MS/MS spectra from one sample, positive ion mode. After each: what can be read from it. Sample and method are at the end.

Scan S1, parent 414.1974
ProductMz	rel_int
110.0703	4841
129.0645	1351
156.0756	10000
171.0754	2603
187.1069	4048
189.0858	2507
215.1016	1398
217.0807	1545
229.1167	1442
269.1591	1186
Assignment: Formula candidates: C17H28N5O7+ (94% of fragment height). By mass alone: 129.0645 C5H9N2O2+. RT 2.1 min.

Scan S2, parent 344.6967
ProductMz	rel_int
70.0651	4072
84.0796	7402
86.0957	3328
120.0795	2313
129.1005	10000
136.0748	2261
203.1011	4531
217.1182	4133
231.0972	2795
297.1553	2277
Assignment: By mass alone: 86.0957 C5H12N+, 84.0796 C5H10N+, 70.0651 C4H8N+. RT 2.3 min.

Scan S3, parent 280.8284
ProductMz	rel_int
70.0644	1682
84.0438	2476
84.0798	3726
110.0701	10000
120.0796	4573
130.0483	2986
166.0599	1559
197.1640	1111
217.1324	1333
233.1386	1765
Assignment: By mass alone: 70.0644 C4H8N+. RT 2.4 min.

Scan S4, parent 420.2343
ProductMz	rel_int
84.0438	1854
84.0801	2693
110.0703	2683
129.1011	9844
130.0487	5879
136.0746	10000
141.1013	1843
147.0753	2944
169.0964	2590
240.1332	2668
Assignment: By mass alone: 147.0753 C5H11N2O3+, 130.0487 C5H8NO3+, 84.0801 C5H10N+, 84.0438 C4H6NO+. RT 2.4 min.

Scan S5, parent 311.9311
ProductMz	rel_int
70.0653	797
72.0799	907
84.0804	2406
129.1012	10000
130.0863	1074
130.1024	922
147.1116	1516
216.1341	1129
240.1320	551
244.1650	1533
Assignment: By mass alone: 84.0804 C5H10N+, 72.0799 C4H10N+, 70.0653 C4H8N+. RT 1.9 min.

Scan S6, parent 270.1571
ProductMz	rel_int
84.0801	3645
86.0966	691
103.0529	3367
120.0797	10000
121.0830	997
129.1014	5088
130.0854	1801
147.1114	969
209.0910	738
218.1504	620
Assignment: Formula candidates: C11H20N5O3+ (89% of fragment height). By mass alone: 147.1114 C6H15N2O2+, 86.0966 C5H12N+, 84.0801 C5H10N+. RT 1.8 min.

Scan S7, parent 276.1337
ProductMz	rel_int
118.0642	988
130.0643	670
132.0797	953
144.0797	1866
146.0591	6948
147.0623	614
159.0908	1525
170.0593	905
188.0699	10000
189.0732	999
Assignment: [M+H]+ of C14H17N3O3; probably Alanyl-tryptophan, CC(N)C(=O)NC(Cc1c[nH]c2ccccc12)C(=O)O or a near isomer. Confidence 0.71. RT 1.7 min.
Candidates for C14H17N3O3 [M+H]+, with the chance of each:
- Alanyl-tryptophan, CC(N)C(=O)NC(Cc1c[nH]c2ccccc12)C(=O)O, p=71%
- other, p=29%
Peak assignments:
- 118.0642 = C8H8N+
- 130.0643 = C9H8N+
- 132.0797 = C9H10N+
- 144.0797 = C10H10N+
- 146.0591 = C9H8NO+
- 159.0908 = C10H11N2+
- 170.0593 = C11H8NO+
- 188.0699 = C11H10NO2+ (C3H8N2O lost)

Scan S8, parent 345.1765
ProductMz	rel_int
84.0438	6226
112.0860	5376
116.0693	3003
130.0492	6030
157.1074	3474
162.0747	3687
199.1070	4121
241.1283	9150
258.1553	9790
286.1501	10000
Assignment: By mass alone: 130.0492 C5H8NO3+, 116.0693 C5H10NO2+, 84.0438 C4H6NO+. RT 2.1 min.

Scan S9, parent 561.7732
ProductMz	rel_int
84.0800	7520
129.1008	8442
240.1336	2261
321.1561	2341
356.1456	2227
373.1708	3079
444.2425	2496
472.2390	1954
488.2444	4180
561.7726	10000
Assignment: By mass alone: 84.0800 C5H10N+. RT 2.4 min.

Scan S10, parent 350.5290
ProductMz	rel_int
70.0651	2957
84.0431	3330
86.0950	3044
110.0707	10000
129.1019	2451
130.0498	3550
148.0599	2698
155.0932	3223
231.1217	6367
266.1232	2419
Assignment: By mass alone: 130.0498 C5H8NO3+, 86.0950 C5H12N+, 70.0651 C4H8N+. RT 2.2 min.

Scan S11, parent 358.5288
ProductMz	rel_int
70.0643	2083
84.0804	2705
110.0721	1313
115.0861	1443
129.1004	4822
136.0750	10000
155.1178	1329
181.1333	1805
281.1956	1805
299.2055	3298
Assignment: By mass alone: 155.1178 C8H15N2O+, 115.0861 C5H11N2O+, 84.0804 C5H10N+, 70.0643 C4H8N+. RT 1.9 min.

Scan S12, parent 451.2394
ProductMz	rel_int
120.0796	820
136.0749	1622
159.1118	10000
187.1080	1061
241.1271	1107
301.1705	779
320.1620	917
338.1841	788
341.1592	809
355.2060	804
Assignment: Not annotated. RT 2.3 min.

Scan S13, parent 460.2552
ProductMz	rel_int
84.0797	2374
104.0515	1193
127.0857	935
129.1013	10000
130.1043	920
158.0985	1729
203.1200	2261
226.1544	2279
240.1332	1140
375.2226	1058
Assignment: By mass alone: 84.0797 C5H10N+. RT 2.4 min.

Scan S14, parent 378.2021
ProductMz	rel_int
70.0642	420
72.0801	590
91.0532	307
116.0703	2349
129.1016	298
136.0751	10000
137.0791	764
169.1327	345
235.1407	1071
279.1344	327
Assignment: [M+H]+ of C19H27N3O5; probably Tyr-Val-Pro, CC(C)C(NC(=O)C(N)Cc1ccc(O)cc1)C(=O)N1CCCC1C(=O)O or a near isomer. Likely class: Carboxylic acids and derivatives. Confidence 0.77. RT 1.7 min.
Candidates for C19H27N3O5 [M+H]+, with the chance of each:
- Tyr-Val-Pro, CC(C)C(NC(=O)C(N)Cc1ccc(O)cc1)C(=O)N1CCCC1C(=O)O, p=77%
- other, p=23%
Peak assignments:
- 70.0642 = C4H8N+
- 72.0801 = C4H10N+
- 116.0703 = C5H10NO2+
- 136.0751 = C8H10NO+

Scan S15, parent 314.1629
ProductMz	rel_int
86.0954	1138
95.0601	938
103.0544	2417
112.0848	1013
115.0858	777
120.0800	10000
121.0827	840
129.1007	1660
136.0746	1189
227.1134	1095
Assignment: By mass alone: 115.0858 C5H11N2O+, 103.0544 C8H7+, 95.0601 C5H7N2+, 86.0954 C5H12N+. RT 2.2 min.

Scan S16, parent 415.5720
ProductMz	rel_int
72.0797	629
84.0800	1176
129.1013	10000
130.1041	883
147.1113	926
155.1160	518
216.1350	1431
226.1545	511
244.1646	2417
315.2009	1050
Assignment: By mass alone: 147.1113 C6H15N2O2+, 84.0800 C5H10N+, 72.0797 C4H10N+. RT 1.9 min.

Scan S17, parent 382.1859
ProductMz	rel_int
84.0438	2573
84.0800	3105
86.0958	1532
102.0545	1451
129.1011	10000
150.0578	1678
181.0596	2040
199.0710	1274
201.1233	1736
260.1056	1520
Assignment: By mass alone: 102.0545 C4H8NO2+, 86.0958 C5H12N+, 84.0800 C5H10N+, 84.0438 C4H6NO+. RT 2.0 min.

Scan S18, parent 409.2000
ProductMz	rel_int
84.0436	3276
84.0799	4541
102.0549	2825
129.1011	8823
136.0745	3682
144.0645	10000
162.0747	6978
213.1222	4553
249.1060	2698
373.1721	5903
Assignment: By mass alone: 144.0645 C6H10NO3+, 102.0549 C4H8NO2+, 84.0799 C5H10N+, 84.0436 C4H6NO+. RT 2.2 min.

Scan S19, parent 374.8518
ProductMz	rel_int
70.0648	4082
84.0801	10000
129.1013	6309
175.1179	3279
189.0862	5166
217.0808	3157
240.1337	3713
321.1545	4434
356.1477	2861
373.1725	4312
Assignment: By mass alone: 84.0801 C5H10N+, 70.0648 C4H8N+. RT 2.3 min.

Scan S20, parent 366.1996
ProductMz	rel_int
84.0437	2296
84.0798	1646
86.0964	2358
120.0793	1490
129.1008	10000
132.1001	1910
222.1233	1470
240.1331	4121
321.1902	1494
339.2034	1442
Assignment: By mass alone: 86.0964 C5H12N+, 84.0798 C5H10N+, 84.0437 C4H6NO+. RT 2.3 min.

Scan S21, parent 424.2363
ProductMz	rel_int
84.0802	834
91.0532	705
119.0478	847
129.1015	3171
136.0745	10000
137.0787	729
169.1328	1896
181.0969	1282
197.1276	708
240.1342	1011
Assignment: By mass alone: 91.0532 C7H7+, 84.0802 C5H10N+. RT 2.2 min.

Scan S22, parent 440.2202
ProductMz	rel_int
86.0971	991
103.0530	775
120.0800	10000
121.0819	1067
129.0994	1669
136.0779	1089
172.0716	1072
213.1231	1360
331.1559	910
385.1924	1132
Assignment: By mass alone: 103.0530 C8H7+, 86.0971 C5H12N+. RT 2.2 min.

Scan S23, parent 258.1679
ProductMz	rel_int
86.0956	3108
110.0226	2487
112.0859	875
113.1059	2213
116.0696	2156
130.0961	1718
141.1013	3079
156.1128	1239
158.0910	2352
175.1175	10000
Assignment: Ion formula probably C13H24NO4+. This spectrum alone may not be enough to confirm it. Some main peaks are unassigned, so the spectrum may be mixed. RT 2.1 min.

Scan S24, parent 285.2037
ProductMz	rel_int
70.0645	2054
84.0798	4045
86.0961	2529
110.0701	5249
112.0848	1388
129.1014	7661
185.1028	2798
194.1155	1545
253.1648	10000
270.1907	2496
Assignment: By mass alone: 110.0701 C5H8N3+, 86.0961 C5H12N+, 84.0798 C5H10N+, 70.0645 C4H8N+. RT 2.4 min.

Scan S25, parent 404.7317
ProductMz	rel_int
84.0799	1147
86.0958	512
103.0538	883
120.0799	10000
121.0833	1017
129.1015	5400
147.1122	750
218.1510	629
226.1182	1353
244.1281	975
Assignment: By mass alone: 103.0538 C8H7+, 86.0958 C5H12N+, 84.0799 C5H10N+. RT 1.8 min.

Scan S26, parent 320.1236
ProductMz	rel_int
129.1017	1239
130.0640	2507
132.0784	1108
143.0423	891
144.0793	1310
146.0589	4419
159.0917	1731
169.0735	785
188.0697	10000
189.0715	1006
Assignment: [M+H]+ of C15H17N3O5; a weak lead is aspartyltryptophan, NC(CC(=O)O)C(=O)NC(Cc1c[nH]c2ccccc12)C(=O)O or something close to it. Confidence 0.61. RT 1.9 min.
Candidates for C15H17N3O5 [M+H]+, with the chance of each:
- aspartyltryptophan, NC(CC(=O)O)C(=O)NC(Cc1c[nH]c2ccccc12)C(=O)O, p=61%
- NC(CC(=O)NC(Cc1c[nH]c2ccccc12)C(=O)O)C(=O)O, p=4%
- other, p=35%
Peak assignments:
- 130.0640 = C9H8N+
- 144.0793 = C10H10N+
- 146.0589 = C9H8NO+
- 159.0917 = C10H11N2+
- 188.0697 = C11H10NO2+

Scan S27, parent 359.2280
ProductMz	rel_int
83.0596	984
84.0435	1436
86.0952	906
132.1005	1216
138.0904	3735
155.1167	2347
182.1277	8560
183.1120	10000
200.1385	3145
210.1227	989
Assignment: [M+H]+ of C16H30N4O5; a weak lead is Gln-Val-Leu, CC(C)CC(NC(=O)C(NC(=O)C(N)CCC(N)=O)C(C)C)C(=O)O or something close to it. Confidence 0.52. RT 2.3 min.
Candidates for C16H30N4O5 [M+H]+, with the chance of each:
- Gln-Val-Leu, CC(C)CC(NC(=O)C(NC(=O)C(N)CCC(N)=O)C(C)C)C(=O)O, p=37%
- Gln-Val-Ile, CCC(C)C(NC(=O)C(NC(=O)C(N)CCC(N)=O)C(C)C)C(=O)O, p=11%
- other, p=52%
Peak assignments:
- 83.0596 = C4H7N2+
- 84.0435 = C4H6NO+
- 86.0952 = C5H12N+
- 132.1005 = C6H14NO2+
- 138.0904 = C8H12NO+
- 155.1167 = C8H15N2O+
- 182.1277 = C9H16N3O+
- 183.1120 = C9H15N2O2+
- 200.1385 = C9H18N3O2+
- 210.1227 = C10H16N3O2+

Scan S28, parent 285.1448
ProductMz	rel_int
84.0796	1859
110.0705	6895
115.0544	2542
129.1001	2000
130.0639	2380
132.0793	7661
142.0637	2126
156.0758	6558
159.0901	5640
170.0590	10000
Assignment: By mass alone: 115.0544 C9H7+, 84.0796 C5H10N+. RT 2.2 min.

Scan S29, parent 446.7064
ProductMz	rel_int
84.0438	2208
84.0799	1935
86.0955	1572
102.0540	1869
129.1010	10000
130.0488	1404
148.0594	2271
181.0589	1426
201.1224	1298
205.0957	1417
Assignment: By mass alone: 130.0488 C5H8NO3+, 102.0540 C4H8NO2+, 86.0955 C5H12N+, 84.0799 C5H10N+, 84.0438 C4H6NO+. RT 2.4 min.

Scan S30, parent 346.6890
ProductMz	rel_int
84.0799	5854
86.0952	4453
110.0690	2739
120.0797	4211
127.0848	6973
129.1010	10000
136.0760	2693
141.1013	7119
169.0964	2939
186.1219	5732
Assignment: By mass alone: 136.0760 C8H10NO+, 86.0952 C5H12N+, 84.0799 C5H10N+. RT 2.4 min.

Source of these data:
Sample origin: Mus musculus
Instrument: impact
Study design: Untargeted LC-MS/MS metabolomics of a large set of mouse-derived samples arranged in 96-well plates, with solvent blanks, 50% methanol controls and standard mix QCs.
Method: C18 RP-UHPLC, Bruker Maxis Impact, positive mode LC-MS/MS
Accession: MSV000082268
